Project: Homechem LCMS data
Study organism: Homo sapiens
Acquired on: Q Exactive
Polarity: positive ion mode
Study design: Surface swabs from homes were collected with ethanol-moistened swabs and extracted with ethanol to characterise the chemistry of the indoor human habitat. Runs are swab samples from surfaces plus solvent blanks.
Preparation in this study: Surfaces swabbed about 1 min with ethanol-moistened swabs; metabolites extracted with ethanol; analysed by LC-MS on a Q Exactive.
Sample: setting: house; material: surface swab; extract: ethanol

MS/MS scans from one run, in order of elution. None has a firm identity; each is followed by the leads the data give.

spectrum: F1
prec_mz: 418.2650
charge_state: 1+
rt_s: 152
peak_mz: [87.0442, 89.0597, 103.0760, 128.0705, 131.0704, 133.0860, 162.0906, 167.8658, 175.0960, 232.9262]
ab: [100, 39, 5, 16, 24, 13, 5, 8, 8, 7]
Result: Ion formula probably C17H40NO10+. Estimated probability 0.67.
Peak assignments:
87.0442 = C4H7O2+
89.0597 = C4H9O2+
103.0760 = C5H11O2+
131.0704 = C6H11O3+
133.0860 = C6H13O3+
162.0906 = C10H12NO+
175.0960 = C8H15O4+

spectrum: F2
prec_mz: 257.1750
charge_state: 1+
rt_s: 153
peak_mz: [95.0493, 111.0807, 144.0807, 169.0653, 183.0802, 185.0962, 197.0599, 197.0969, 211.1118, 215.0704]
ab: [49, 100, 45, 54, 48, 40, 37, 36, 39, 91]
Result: The ion is C14H25O4+. This scan alone may not settle the call. Estimated probability 0.92.
Peak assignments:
95.0493 = C6H7O+
111.0807 = C7H11O+

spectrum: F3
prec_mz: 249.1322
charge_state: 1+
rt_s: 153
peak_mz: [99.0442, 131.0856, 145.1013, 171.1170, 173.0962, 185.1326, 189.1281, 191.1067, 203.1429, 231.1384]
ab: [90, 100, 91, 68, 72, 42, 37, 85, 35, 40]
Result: C11H21O6+; most likely C11H20O6 as [M+H]+. No structure assigned.

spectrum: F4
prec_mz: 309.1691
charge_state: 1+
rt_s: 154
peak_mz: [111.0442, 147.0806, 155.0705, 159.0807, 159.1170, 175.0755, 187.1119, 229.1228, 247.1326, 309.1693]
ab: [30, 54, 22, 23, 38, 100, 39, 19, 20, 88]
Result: C17H25O5+; most likely C17H24O5 as [M+H]+. No structure assigned. Estimated probability 0.81.
Peak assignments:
111.0442 = C6H7O2+
147.0806 = C10H11O+
155.0705 = C8H11O3+
159.0807 = C11H11O+
159.1170 = C12H15+
175.0755 = C11H11O2+
187.1119 = C13H15O+
229.1228 = C15H17O2+ loss of C2H8O3
247.1326 = C15H19O3+ loss of C2H6O2
309.1693 = C17H25O5+ precursor

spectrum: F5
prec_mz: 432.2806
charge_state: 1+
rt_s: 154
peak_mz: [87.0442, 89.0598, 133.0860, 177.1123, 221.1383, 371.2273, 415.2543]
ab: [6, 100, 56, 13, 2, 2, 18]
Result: Likely Nonaethylene glycol, OCCOCCOCCOCCOCCOCCOCCOCCOCCO (C18H38O10, [M+NH4]+). Class: Organooxygen compounds. Estimated probability 0.88.
Possible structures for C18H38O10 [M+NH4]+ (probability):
Nonaethylene glycol, OCCOCCOCCOCCOCCOCCOCCOCCOCCO 88%
not listed 12%
Peak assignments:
87.0442 = C4H7O2+
89.0598 = C4H9O2+ (piece *CCOCCO)
133.0860 = C6H13O3+ (piece *CCOCCOCCO)
177.1123 = C8H17O4+ (piece *CCOCCOCCOCCO)
415.2543 = C18H39O10+ loss of NH3

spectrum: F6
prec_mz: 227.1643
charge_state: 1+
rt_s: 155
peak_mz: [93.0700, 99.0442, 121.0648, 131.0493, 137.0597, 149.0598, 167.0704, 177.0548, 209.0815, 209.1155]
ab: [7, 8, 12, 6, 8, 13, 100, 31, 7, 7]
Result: The ion is C13H23O3+. This scan alone may not settle the call. Much of the strong signal is not assigned to this ion.

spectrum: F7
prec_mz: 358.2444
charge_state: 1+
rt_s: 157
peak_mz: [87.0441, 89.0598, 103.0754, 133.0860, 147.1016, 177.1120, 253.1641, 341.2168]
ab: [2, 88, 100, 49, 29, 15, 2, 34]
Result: Likely COCCOCCOCCOCCOCCOCCOCCO (C15H32O8, [M+NH4]+). Class: Organooxygen compounds. Estimated probability 0.76.
Possible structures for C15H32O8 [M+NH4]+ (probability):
COCCOCCOCCOCCOCCOCCOCCO 76%
not listed 24%
Peak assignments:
89.0598 = C4H9O2+
103.0754 = C5H11O2+ (piece *CCOCCOC)
133.0860 = C6H13O3+
147.1016 = C7H15O3+ (piece *CCOCCOCCOC)
177.1120 = C8H17O4+
341.2168 = C15H33O8+ loss of NH3

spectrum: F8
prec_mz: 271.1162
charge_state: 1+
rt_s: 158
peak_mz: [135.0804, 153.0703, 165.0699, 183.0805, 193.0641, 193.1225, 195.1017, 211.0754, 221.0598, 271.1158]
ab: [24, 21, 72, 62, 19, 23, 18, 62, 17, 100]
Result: By mass alone: 153.0703 C12H9+, 135.0804 C9H11O+. No formula scored well. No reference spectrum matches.

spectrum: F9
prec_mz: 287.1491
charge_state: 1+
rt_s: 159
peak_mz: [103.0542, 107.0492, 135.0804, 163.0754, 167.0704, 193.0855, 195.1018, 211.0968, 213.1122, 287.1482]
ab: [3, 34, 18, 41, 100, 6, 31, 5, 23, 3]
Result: [M+H]+ of C14H22O6; best candidate, uncertain: COc1cc(CCCO)cc(OC)c1OC(CO)CO. Class: Benzene and substituted derivatives. Estimated probability 0.67.
Possible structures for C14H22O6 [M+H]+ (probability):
COc1cc(CCCO)cc(OC)c1OC(CO)CO 67%
not listed 33%
Peak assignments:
107.0492 = C7H7O+
135.0804 = C9H11O+
167.0704 = C9H11O3+
193.0855 = C11H13O3+ loss of C3H10O3
195.1018 = C11H15O3+ loss of C3H8O3
211.0968 = C11H15O4+ loss of C3H8O2
213.1122 = C11H17O4+ loss of C3H6O2
287.1482 = C14H23O6+ precursor

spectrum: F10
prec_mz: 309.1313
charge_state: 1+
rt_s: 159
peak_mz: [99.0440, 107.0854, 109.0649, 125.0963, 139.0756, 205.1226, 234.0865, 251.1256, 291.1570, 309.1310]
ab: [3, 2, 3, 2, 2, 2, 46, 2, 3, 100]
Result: [M+Na]+ of C14H22O6; best candidate, uncertain: COc1cc(CCCO)cc(OC)c1OC(CO)CO. Class: Benzene and substituted derivatives. Estimated probability 0.52.
Possible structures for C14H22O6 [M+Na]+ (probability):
COc1cc(CCCO)cc(OC)c1OC(CO)CO 52%
not listed 48%
Peak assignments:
99.0440 = C5H7O2+
107.0854 = C8H11+
109.0649 = C7H9O+
125.0963 = C8H13O+
139.0756 = C8H11O2+
205.1226 = C13H17O2+
234.0865 = C11H15NaO4+•
251.1256 = C12H20NaO4+ loss of C2H2O2
309.1310 = C14H22NaO6+ precursor

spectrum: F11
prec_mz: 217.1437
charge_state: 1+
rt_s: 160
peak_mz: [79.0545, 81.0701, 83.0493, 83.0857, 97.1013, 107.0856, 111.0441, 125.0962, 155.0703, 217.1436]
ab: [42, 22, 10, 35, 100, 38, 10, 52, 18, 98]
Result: A weak lead: MG 8:0;O, C11H22O5, [M+H-H2O]+. Estimated probability 0.75.
Peak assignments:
79.0545 = C6H7+
81.0701 = C6H9+
83.0493 = C5H7O+
83.0857 = C6H11+
97.1013 = C7H13+
107.0856 = C8H11+
111.0441 = C6H7O2+
125.0962 = C8H13O+ loss of C3H8O3
155.0703 = C8H11O3+ loss of C3H10O
217.1436 = C11H21O4+ precursor

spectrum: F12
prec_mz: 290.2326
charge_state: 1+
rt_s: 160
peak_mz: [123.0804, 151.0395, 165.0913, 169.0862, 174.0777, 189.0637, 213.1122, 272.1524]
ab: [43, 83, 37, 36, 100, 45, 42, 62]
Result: Ion formula probably C15H32NO4+. This scan alone may not settle the call.

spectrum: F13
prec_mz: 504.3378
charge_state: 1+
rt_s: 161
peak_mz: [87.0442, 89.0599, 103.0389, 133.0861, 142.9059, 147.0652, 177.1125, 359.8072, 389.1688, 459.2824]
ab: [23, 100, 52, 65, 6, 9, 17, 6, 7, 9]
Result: C22H50NO11+; most likely C22H46O11 as [M+NH4]+. No structure assigned. Class: Organooxygen compounds. Estimated probability 0.76.
Possible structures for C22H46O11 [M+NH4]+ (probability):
CCOCCOCCOCCOCCOCCOCCOCCOCCOCCOCCO 30%
not listed 70%
Peak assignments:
87.0442 = C4H7O2+
89.0599 = C4H9O2+
103.0389 = C4H7O3+
133.0861 = C6H13O3+
147.0652 = C6H11O4+
177.1125 = C8H17O4+

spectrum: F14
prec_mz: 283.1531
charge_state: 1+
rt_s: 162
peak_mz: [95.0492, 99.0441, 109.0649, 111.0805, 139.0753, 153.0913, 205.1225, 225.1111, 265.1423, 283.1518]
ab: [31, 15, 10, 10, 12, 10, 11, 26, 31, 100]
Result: Neutral losses: H2O to 265.1423. By mass alone: 153.0913 C9H13O2+, 111.0805 C7H11O+, 109.0649 C7H9O+, 99.0441 C5H7O2+, 95.0492 C6H7O+. No formula scored well. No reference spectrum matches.

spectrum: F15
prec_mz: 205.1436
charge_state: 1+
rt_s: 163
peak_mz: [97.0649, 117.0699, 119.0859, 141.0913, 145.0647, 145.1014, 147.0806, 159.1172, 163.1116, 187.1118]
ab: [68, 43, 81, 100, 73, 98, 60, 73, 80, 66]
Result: C10H21O4+; most likely C10H20O4 as [M+H]+. No structure assigned.

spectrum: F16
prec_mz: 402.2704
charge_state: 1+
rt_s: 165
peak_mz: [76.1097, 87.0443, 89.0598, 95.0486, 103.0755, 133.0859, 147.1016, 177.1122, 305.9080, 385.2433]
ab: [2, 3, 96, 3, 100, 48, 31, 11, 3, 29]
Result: Likely COCCOCCOCCOCCOCCOCCOCCOCCO (C17H36O9, [M+NH4]+). Class: Organooxygen compounds. Estimated probability 0.77.
Possible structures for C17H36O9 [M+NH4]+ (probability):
COCCOCCOCCOCCOCCOCCOCCOCCO 77%
not listed 23%
Peak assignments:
89.0598 = C4H9O2+
103.0755 = C5H11O2+ (piece *CCOCCOC)
133.0859 = C6H13O3+
147.1016 = C7H15O3+ (piece *CCOCCOCCOC)
177.1122 = C8H17O4+
385.2433 = C17H37O9+ loss of NH3

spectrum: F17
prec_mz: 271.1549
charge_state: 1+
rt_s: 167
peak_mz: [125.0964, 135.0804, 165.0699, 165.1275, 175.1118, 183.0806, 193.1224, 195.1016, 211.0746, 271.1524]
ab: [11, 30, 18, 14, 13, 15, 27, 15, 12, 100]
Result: Neutral losses: C6H10O4 to 125.0964. Ranked ion formulas (unconfirmed): C14H23O5+ (score 0.84, explains 89%). If C14H23O5+: fragment formulas: 195.1016 C11H15O3+, 193.1224 C12H17O2+, 183.0806 C13H11O+, 175.1118 C12H15O+, 165.1275 C11H17O+, 135.0804 C9H11O+, 125.0964 C8H13O+. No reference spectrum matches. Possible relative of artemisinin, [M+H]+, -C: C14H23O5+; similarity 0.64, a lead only.

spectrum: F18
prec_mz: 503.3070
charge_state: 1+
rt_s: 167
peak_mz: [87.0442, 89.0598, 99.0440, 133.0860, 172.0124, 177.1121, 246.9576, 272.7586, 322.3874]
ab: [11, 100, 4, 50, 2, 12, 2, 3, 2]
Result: Likely undecaethylene glycol, OCCOCCOCCOCCOCCOCCOCCOCCOCCOCCOCCO (C22H46O12, [M+H]+). Class: Organooxygen compounds. Estimated probability 0.86.
Possible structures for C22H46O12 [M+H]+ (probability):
undecaethylene glycol, OCCOCCOCCOCCOCCOCCOCCOCCOCCOCCOCCO 86%
not listed 14%
Peak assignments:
87.0442 = C4H7O2+
89.0598 = C4H9O2+ (piece *CCOCCO)
133.0860 = C6H13O3+ (piece *CCOCCOCCO)
177.1121 = C8H17O4+ (piece *CCOCCOCCOCCO)

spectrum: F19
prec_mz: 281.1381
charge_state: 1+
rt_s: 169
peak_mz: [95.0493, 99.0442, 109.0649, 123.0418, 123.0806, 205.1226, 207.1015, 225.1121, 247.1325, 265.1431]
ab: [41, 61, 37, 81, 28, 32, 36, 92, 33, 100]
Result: By mass alone: 123.0806 C8H11O+, 109.0649 C7H9O+, 99.0442 C5H7O2+, 95.0493 C6H7O+. No formula scored well. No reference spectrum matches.

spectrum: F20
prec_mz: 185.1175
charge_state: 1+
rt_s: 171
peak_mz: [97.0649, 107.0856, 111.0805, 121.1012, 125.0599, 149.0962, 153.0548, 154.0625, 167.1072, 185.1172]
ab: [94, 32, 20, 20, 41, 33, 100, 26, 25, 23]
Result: C10H17O3+; most likely C10H16O3 as [M+H]+. No structure assigned. Estimated probability 0.94.
Peak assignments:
97.0649 = C6H9O+ loss of C4H8O2
107.0856 = C8H11+ loss of C2H6O3
111.0805 = C7H11O+ loss of C3H6O2
121.1012 = C9H13+ loss of CH2O2 + H2O
125.0599 = C7H9O2+ loss of C3H8O
149.0962 = C10H13O+ loss of 2 H2O
167.1072 = C10H15O2+ loss of H2O
185.1172 = C10H17O3+ precursor

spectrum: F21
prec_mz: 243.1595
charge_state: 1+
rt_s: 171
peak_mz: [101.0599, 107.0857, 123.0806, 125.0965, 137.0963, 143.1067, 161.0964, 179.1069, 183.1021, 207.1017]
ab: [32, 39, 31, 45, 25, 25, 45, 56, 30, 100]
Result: C13H23O4+; most likely C13H22O4 as [M+H]+. No structure assigned. Estimated probability 0.89.
Peak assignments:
101.0599 = C5H9O2+
107.0857 = C8H11+
123.0806 = C8H11O+
125.0965 = C8H13O+
137.0963 = C9H13O+
143.1067 = C8H15O2+
161.0964 = C11H13O+ loss of C2H10O3
179.1069 = C11H15O2+ loss of C2H8O2
183.1021 = C10H15O3+ loss of C3H8O

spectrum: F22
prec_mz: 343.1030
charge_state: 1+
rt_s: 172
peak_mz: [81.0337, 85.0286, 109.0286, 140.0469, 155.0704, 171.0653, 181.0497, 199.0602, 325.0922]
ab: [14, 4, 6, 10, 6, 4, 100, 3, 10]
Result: Tentatively COc1cc(C(=O)OCC2OC(O)C(O)C(O)C2O)cc(OC)c1O or a related isomer (C15H20O10, [M+H-H2O]+). Class: Tannins. Estimated probability 0.59.
Possible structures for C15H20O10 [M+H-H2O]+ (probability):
COc1cc(C(=O)OCC2OC(O)C(O)C(O)C2O)cc(OC)c1O 59%
Benzoic acid + 1O, 2MeO, O-Hex, COc1cc(C(=O)OC2OC(CO)C(O)C(O)C2O)cc(OC)c1O 5%
not listed 36%
Peak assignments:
81.0337 = C5H5O+
85.0286 = C4H5O2+
109.0286 = C6H5O2+
155.0704 = C8H11O3+
171.0653 = C8H11O4+
181.0497 = C9H9O4+
325.0922 = C15H17O8+ loss of H2O

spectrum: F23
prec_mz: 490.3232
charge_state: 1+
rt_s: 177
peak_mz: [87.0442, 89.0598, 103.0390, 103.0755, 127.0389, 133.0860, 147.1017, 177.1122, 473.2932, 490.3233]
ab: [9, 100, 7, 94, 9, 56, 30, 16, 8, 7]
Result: Likely COCCOCCOCCOCCOCCOCCOCCOCCOCCOCCO (C21H44O11, [M+NH4]+). Class: Organooxygen compounds. Estimated probability 0.75.
Possible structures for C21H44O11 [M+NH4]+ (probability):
COCCOCCOCCOCCOCCOCCOCCOCCOCCOCCO 75%
not listed 25%
Peak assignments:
87.0442 = C4H7O2+
89.0598 = C4H9O2+
103.0390 = C4H7O3+
103.0755 = C5H11O2+ (piece *CCOCCOC)
127.0389 = C6H7O3+
133.0860 = C6H13O3+
147.1017 = C7H15O3+ (piece *CCOCCOCCOC)
177.1122 = C8H17O4+
490.3233 = C21H48NO11+ precursor

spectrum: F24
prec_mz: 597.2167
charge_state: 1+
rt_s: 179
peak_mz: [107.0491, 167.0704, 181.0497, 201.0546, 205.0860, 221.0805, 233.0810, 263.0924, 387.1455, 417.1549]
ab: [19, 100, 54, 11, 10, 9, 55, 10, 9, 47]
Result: Tentatively COc1cc(C(=O)C2COC(c3cc(OC)c(OC4OC(CO)C(O)C(O)C4O)c(OC)c3)C2CO)cc(OC)c1O or a related isomer (C28H36O14, [M+H]+). Class: Lignan glycosides. Estimated probability 0.51.
Peak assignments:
107.0491 = C7H7O+
167.0704 = C9H11O3+
181.0497 = C9H9O4+
201.0546 = C12H9O3+
205.0860 = C12H13O3+
221.0805 = C12H13O4+
233.0810 = C13H13O4+
263.0924 = C14H15O5+
387.1455 = C21H23O7+
417.1549 = C22H25O8+

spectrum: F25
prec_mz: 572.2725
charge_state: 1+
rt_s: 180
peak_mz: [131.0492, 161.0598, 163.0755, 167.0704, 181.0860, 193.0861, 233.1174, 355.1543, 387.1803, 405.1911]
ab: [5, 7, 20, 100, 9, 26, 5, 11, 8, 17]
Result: Tentatively Ssioriside, COc1cc(CC(CO)C(COC2OCC(O)C(O)C2O)Cc2cc(OC)c(O)c(OC)c2)cc(OC)c1O or a related isomer (C27H38O12, [M+NH4]+). Class: Lignan glycosides. Estimated probability 0.69.
Possible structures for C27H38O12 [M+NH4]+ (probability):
Ssioriside, COc1cc(CC(CO)C(COC2OCC(O)C(O)C2O)Cc2cc(OC)c(O)c(OC)c2)cc(OC)c1O 69%
not listed 31%
Peak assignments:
131.0492 = C9H7O+
161.0598 = C10H9O2+
163.0755 = C10H11O2+
167.0704 = C9H11O3+
181.0860 = C10H13O3+
193.0861 = C11H13O3+
233.1174 = C14H17O3+
405.1911 = C22H29O7+

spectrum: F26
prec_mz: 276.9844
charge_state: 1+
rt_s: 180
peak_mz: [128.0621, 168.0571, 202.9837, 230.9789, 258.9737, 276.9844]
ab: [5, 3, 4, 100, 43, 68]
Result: Likely inorganic or metal-containing ion. Estimated probability 0.80.

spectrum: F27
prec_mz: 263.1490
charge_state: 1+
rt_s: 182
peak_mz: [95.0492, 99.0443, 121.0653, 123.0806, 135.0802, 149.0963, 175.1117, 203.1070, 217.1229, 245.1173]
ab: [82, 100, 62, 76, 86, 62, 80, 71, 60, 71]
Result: C12H23O6+; most likely C12H22O6 as [M+H]+. No structure assigned. This scan alone may not settle the call. Estimated probability 0.73.
Peak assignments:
95.0492 = C6H7O+
99.0443 = C5H7O2+
121.0653 = C8H9O+
123.0806 = C8H11O+
135.0802 = C9H11O+
149.0963 = C10H13O+

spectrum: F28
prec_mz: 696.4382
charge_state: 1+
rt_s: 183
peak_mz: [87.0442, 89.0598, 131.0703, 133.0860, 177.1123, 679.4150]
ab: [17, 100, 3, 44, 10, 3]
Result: Likely HO-PEG15-OH, OCCOCCOCCOCCOCCOCCOCCOCCOCCOCCOCCOCCOCCOCCOCCO (C30H62O16, [M+NH4]+). Class: Organooxygen compounds. Estimated probability 0.89.
Possible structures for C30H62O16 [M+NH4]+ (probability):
HO-PEG15-OH, OCCOCCOCCOCCOCCOCCOCCOCCOCCOCCOCCOCCOCCOCCOCCO 89%
not listed 11%
Peak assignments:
87.0442 = C4H7O2+
89.0598 = C4H9O2+ (piece *CCOCCO)
133.0860 = C6H13O3+ (piece *CCOCCOCCO)
177.1123 = C8H17O4+ (piece *CCOCCOCCOCCO)

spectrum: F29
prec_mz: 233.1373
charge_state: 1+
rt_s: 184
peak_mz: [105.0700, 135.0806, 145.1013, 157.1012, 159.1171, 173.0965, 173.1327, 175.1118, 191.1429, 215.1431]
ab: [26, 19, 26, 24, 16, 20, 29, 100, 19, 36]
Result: By mass alone: 173.1327 C13H17+, 159.1171 C12H15+, 157.1012 C12H13+, 145.1013 C11H13+, 105.0700 C8H9+. No formula scored well. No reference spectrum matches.

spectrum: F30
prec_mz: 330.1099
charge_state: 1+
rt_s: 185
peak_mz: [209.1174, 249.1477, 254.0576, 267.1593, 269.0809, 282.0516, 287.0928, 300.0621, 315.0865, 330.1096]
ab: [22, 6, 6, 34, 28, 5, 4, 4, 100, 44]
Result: Likely metal adduct ion. Estimated probability 0.59.
